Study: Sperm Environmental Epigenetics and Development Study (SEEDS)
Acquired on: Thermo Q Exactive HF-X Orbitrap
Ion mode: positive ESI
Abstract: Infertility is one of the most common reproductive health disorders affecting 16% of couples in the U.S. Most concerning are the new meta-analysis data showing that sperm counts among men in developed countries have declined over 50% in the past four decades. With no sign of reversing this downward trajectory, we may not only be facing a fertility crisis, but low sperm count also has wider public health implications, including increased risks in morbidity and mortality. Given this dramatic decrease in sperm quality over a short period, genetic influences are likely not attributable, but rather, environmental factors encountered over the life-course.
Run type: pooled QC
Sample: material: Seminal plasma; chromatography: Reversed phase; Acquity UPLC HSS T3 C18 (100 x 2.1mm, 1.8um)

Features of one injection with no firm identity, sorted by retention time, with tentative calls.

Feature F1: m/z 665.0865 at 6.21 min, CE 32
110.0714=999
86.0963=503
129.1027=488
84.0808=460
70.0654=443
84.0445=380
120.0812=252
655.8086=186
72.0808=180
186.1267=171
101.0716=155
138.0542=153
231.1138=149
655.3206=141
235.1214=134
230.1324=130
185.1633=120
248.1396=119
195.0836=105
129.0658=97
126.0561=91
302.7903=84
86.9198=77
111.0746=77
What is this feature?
Fragments with one fitting formula: 129.1027 C6H13N2O+, 129.0658 C5H9N2O2+, 120.0812 C8H10N+, 110.0714 C5H8N3+, 101.0716 C4H9N2O+, 86.0963 C5H12N+, 84.0808 C5H10N+, 84.0445 C4H6NO+, 72.0808 C4H10N+, 70.0654 C4H8N+. Possible markers: 120.0812 (phenylalanine immonium), 110.0714 (histidine immonium), 86.0963 (leucine or isoleucine immonium). Formula: undetermined. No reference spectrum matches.

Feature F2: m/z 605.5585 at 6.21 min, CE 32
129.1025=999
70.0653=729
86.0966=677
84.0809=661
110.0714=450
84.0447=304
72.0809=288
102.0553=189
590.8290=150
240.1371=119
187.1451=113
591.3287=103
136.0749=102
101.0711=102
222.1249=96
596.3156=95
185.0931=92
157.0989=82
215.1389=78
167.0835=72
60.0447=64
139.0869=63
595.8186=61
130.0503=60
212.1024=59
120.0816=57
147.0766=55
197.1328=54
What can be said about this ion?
Fragments with one fitting formula: 147.0766 C5H11N2O3+, 139.0869 C7H11N2O+, 130.0503 C5H8NO3+, 129.1025 C6H13N2O+, 110.0714 C5H8N3+, 102.0553 C4H8NO2+, 101.0711 C4H9N2O+, 86.0966 C5H12N+, 84.0809 C5H10N+, 84.0447 C4H6NO+, 72.0809 C4H10N+, 70.0653 C4H8N+, 60.0447 C2H6NO+. Possible markers: 110.0714 (histidine immonium), 86.0966 (leucine or isoleucine immonium), 84.0809 (lysine or pipecolate immonium). Formula: undetermined. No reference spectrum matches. The spectrum may be mixed.

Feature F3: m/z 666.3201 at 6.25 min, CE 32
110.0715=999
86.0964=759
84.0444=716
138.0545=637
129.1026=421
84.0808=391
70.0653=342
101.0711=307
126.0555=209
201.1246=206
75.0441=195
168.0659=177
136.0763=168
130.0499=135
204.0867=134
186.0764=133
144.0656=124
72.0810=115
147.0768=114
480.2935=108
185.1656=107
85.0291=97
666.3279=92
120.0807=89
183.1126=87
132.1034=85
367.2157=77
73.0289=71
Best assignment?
Fragments with one fitting formula: 168.0659 C8H10NO3+, 147.0768 C5H11N2O3+, 144.0656 C6H10NO3+, 136.0763 C8H10NO+, 130.0499 C5H8NO3+, 129.1026 C6H13N2O+, 126.0555 C6H8NO2+, 120.0807 C8H10N+, 110.0715 C5H8N3+, 101.0711 C4H9N2O+, 86.0964 C5H12N+, 84.0808 C5H10N+, 84.0444 C4H6NO+, 75.0441 C3H7O2+, 73.0289 C3H5O2+, 72.0810 C4H10N+, 70.0653 C4H8N+. Possible markers: 136.0763 (tyrosine immonium), 110.0715 (histidine immonium), 86.0964 (leucine or isoleucine immonium). Formula: undetermined. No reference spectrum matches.

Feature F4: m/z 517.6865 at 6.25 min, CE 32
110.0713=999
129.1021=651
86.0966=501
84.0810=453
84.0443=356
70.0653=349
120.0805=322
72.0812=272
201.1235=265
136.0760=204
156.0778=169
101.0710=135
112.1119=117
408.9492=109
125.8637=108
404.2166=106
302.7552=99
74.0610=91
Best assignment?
Fragments with one fitting formula: 136.0760 C8H10NO+, 129.1021 C6H13N2O+, 120.0805 C8H10N+, 112.1119 C7H14N+, 110.0713 C5H8N3+, 101.0710 C4H9N2O+, 86.0966 C5H12N+, 84.0810 C5H10N+, 84.0443 C4H6NO+, 72.0812 C4H10N+, 70.0653 C4H8N+. Possible markers: 136.0760 (tyrosine immonium), 120.0805 (phenylalanine immonium), 110.0713 (histidine immonium). Formula: undetermined. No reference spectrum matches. The spectrum may be mixed.

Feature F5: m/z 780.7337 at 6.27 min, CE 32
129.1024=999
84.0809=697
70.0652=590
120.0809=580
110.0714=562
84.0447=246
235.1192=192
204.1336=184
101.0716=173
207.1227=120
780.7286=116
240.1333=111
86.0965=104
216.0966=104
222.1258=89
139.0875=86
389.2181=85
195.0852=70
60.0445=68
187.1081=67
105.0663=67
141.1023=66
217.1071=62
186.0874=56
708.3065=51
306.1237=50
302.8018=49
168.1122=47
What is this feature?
Fragments with one fitting formula: 141.1023 C7H13N2O+, 129.1024 C6H13N2O+, 120.0809 C8H10N+, 110.0714 C5H8N3+, 105.0663 C3H9N2O2+, 101.0716 C4H9N2O+, 86.0965 C5H12N+, 84.0809 C5H10N+, 84.0447 C4H6NO+, 70.0652 C4H8N+, 60.0445 C2H6NO+. Possible markers: 120.0809 (phenylalanine immonium), 110.0714 (histidine immonium), 84.0809 (lysine or pipecolate immonium). Formula: undetermined. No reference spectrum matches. The spectrum may be mixed.

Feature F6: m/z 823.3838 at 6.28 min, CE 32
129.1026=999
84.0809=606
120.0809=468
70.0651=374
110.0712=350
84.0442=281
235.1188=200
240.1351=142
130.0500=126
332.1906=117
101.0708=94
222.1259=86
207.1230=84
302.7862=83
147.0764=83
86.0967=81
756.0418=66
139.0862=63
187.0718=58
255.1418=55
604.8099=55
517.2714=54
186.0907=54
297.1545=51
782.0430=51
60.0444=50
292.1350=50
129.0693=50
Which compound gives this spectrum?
Fragments with one fitting formula: 147.0764 C5H11N2O3+, 130.0500 C5H8NO3+, 129.1026 C6H13N2O+, 120.0809 C8H10N+, 110.0712 C5H8N3+, 101.0708 C4H9N2O+, 86.0967 C5H12N+, 84.0809 C5H10N+, 84.0442 C4H6NO+, 70.0651 C4H8N+, 60.0444 C2H6NO+. Possible markers: 120.0809 (phenylalanine immonium), 110.0712 (histidine immonium), 84.0809 (lysine or pipecolate immonium). Formula: undetermined. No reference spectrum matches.

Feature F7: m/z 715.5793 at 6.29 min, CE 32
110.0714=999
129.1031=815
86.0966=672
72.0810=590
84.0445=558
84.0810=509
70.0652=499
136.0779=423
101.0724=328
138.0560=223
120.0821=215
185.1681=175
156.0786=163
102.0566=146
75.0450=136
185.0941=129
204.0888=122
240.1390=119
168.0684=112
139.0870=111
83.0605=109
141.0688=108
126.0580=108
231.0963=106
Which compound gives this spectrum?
Fragments with one fitting formula: 139.0870 C7H11N2O+, 110.0714 C5H8N3+, 86.0966 C5H12N+, 84.0810 C5H10N+, 84.0445 C4H6NO+, 83.0605 C4H7N2+, 72.0810 C4H10N+, 70.0652 C4H8N+. Possible markers: 110.0714 (histidine immonium), 86.0966 (leucine or isoleucine immonium), 84.0810 (lysine or pipecolate immonium). Formula: undetermined. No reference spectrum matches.

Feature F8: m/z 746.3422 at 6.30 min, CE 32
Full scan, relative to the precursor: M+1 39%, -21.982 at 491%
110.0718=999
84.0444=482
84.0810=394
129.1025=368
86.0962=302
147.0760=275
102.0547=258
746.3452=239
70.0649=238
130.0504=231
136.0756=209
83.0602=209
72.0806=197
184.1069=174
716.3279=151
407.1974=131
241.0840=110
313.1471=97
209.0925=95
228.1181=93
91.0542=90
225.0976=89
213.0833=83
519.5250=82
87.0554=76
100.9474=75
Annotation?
Fragments with one fitting formula: 147.0760 C5H11N2O3+, 136.0756 C8H10NO+, 130.0504 C5H8NO3+, 129.1025 C6H13N2O+, 110.0718 C5H8N3+, 102.0547 C4H8NO2+, 91.0542 C7H7+, 87.0554 C3H7N2O+, 86.0962 C5H12N+, 84.0810 C5H10N+, 84.0444 C4H6NO+, 83.0602 C4H7N2+, 72.0806 C4H10N+, 70.0649 C4H8N+. Possible markers: 136.0756 (tyrosine immonium), 110.0718 (histidine immonium), 86.0962 (leucine or isoleucine immonium). Formula: undetermined. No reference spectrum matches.

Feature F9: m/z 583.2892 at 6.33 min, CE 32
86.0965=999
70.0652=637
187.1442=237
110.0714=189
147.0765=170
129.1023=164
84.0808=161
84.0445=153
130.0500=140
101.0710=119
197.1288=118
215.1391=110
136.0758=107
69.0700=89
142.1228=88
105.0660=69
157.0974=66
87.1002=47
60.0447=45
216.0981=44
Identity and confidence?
Fragments with one fitting formula: 157.0974 C7H13N2O2+, 147.0765 C5H11N2O3+, 142.1228 C8H16NO+, 136.0758 C8H10NO+, 130.0500 C5H8NO3+, 129.1023 C6H13N2O+, 110.0714 C5H8N3+, 105.0660 C3H9N2O2+, 101.0710 C4H9N2O+, 86.0965 C5H12N+, 84.0808 C5H10N+, 84.0445 C4H6NO+, 70.0652 C4H8N+, 69.0700 C5H9+. Possible markers: 110.0714 (histidine immonium), 86.0965 (leucine or isoleucine immonium), 84.0808 (lysine or pipecolate immonium). Formula candidates: C32H40N4NaO5+ (97% of fragment height). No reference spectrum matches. The spectrum may be mixed.

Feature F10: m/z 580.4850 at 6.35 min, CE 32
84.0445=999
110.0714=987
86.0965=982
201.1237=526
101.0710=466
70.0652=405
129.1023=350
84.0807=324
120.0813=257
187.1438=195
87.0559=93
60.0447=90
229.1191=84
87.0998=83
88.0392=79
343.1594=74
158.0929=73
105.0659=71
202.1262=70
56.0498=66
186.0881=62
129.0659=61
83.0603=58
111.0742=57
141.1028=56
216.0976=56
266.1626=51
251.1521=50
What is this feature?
Fragments with one fitting formula: 158.0929 C6H12N3O2+, 141.1028 C7H13N2O+, 129.1023 C6H13N2O+, 129.0659 C5H9N2O2+, 120.0813 C8H10N+, 110.0714 C5H8N3+, 105.0659 C3H9N2O2+, 101.0710 C4H9N2O+, 88.0392 C3H6NO2+, 87.0559 C3H7N2O+, 86.0965 C5H12N+, 84.0807 C5H10N+, 84.0445 C4H6NO+, 83.0603 C4H7N2+, 70.0652 C4H8N+, 60.0447 C2H6NO+, 56.0498 C3H6N+. Possible markers: 120.0813 (phenylalanine immonium), 110.0714 (histidine immonium), 86.0965 (leucine or isoleucine immonium). Formula: undetermined. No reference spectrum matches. The spectrum may be mixed.

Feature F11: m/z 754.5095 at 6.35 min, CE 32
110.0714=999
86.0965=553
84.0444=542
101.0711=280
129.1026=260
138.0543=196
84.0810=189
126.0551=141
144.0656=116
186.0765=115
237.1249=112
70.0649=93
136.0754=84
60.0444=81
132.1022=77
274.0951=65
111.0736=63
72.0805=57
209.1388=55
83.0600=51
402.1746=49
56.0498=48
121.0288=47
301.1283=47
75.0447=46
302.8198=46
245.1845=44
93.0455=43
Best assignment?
Fragments with one fitting formula: 144.0656 C6H10NO3+, 136.0754 C8H10NO+, 132.1022 C6H14NO2+, 129.1026 C6H13N2O+, 126.0551 C6H8NO2+, 110.0714 C5H8N3+, 101.0711 C4H9N2O+, 86.0965 C5H12N+, 84.0810 C5H10N+, 84.0444 C4H6NO+, 83.0600 C4H7N2+, 72.0805 C4H10N+, 70.0649 C4H8N+, 60.0444 C2H6NO+. Possible markers: 110.0714 (histidine immonium), 86.0965 (leucine or isoleucine immonium), 84.0810 (lysine or pipecolate immonium). Formula: undetermined. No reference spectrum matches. The spectrum may be mixed.

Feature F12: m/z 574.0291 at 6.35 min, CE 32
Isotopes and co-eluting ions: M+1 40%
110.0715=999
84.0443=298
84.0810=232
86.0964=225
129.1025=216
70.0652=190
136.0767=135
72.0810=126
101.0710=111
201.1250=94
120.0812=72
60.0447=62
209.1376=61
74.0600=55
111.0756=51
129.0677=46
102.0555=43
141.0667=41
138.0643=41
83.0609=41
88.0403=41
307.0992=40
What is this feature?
Fragments with one fitting formula: 129.1025 C6H13N2O+, 120.0812 C8H10N+, 110.0715 C5H8N3+, 101.0710 C4H9N2O+, 86.0964 C5H12N+, 84.0810 C5H10N+, 84.0443 C4H6NO+, 74.0600 C3H8NO+, 72.0810 C4H10N+, 70.0652 C4H8N+, 60.0447 C2H6NO+. Possible markers: 110.0715 (histidine immonium), 86.0964 (leucine or isoleucine immonium), 84.0810 (lysine or pipecolate immonium). Formula: undetermined. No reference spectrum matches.

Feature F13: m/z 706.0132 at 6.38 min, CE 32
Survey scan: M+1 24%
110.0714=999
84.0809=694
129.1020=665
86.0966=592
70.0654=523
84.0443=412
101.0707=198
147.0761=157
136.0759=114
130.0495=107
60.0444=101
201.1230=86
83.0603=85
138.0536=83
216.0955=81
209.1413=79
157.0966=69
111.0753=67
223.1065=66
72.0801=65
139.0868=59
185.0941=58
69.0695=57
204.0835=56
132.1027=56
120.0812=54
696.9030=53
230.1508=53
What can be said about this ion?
Fragments with one fitting formula: 147.0761 C5H11N2O3+, 139.0868 C7H11N2O+, 136.0759 C8H10NO+, 130.0495 C5H8NO3+, 129.1020 C6H13N2O+, 120.0812 C8H10N+, 110.0714 C5H8N3+, 101.0707 C4H9N2O+, 86.0966 C5H12N+, 84.0809 C5H10N+, 84.0443 C4H6NO+, 83.0603 C4H7N2+, 70.0654 C4H8N+, 69.0695 C5H9+, 60.0444 C2H6NO+. Possible markers: 110.0714 (histidine immonium), 86.0966 (leucine or isoleucine immonium), 84.0809 (lysine or pipecolate immonium). Formula: undetermined. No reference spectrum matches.

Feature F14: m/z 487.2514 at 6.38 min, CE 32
86.0965=999 "C5H12N+"
84.0445=767 "C4H6NO+"
110.0714=542 "C5H8N3+"
201.1236=523 "C9H17N2O3+"
101.0710=177 "C4H9N2O+"
129.1021=167 "C6H13N2O+"
84.0809=130 "C5H10N+"
88.0393=121 "C3H6NO2+"
132.1020=95 "C6H14NO2+"
87.1002=74
202.1277=73
141.1022=69 "C7H13N2O+"
197.1288=67 "C10H17N2O2+"
87.0558=66 "C3H7N2O+"
229.1187=60 "C10H17N2O4+"
158.0921=60 "C6H12N3O2+"
183.1126=59 "C9H15N2O2+"
60.0449=56 "C2H6NO+"
129.0669=51 "C5H9N2O2+"
186.0885=46
72.0809=43 "C4H10N+"
85.0487=41
Which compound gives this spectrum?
Tentative composition C20H35N6O8+. The call may need more than this one scan. The spectrum may be mixed.
Structure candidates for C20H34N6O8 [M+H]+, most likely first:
  15% CC(NC(=O)C(N)CC(=O)O)C(=O)NCC(=O)N1CCCC1C(=O)NC(CCCCN)C(=O)O (in silico)
  85% something else

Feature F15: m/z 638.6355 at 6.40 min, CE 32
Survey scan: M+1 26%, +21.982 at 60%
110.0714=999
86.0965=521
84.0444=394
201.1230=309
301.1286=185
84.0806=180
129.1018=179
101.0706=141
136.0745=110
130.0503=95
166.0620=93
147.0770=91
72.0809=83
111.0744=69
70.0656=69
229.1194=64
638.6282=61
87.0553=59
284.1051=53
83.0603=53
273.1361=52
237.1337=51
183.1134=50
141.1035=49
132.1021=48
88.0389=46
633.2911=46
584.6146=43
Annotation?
Fragments with one fitting formula: 147.0770 C5H11N2O3+, 130.0503 C5H8NO3+, 110.0714 C5H8N3+, 101.0706 C4H9N2O+, 87.0553 C3H7N2O+, 86.0965 C5H12N+, 84.0806 C5H10N+, 84.0444 C4H6NO+, 83.0603 C4H7N2+, 72.0809 C4H10N+, 70.0656 C4H8N+. Possible markers: 110.0714 (histidine immonium), 86.0965 (leucine or isoleucine immonium), 84.0806 (lysine or pipecolate immonium). Formula: undetermined. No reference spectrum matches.
